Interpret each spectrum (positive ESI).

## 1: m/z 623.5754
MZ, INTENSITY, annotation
623.5749, 999, precursor
367.3351, 244, C27H43+
161.1322, 202, C12H17+
95.0858, 178, C7H11+
135.1168, 175, C10H15+
149.1322, 161, C11H17+
109.1013, 160, C8H13+
175.1478, 151, C13H19+
147.1165, 134, C11H15+
215.1789, 122, C16H23+
ID: Ion formula probably C43H75O2+. tR 1144 s. Energy setting: 25.

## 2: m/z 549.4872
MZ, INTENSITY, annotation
549.4857, 999, precursor
95.0858, 212, C7H11+
81.0703, 144, C6H9+
83.0860, 135, C6H11+
109.1013, 134, C8H13+
97.1014, 110, C7H13+
135.1167, 89, C10H15+
85.1015, 87, C6H13+
121.1010, 81, C9H13+
123.1169, 78, C9H15+
ID: Likely formula C35H66O5 ([M+H-H2O]+, ion C35H65O4+). Class: Glycerolipids. This scan alone may not settle the call. tR 1142 s. Energy setting: 25.

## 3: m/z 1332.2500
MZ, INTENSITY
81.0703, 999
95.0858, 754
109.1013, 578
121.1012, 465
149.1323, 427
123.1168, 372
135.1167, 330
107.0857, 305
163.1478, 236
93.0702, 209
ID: Small ions: 163.1478 C12H19+, 149.1323 C11H17+, 135.1167 C10H15+, 123.1168 C9H15+, 121.1012 C9H13+, 109.1013 C8H13+, 107.0857 C8H11+, 95.0858 C7H11+, 93.0702 C7H9+, 81.0703 C6H9+. Formula: undetermined. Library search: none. tR 1141 s. Energy setting: 25.

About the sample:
Species: Homo sapiens
MS platform: ABI Sciex 6600 TripleTOF
Sample: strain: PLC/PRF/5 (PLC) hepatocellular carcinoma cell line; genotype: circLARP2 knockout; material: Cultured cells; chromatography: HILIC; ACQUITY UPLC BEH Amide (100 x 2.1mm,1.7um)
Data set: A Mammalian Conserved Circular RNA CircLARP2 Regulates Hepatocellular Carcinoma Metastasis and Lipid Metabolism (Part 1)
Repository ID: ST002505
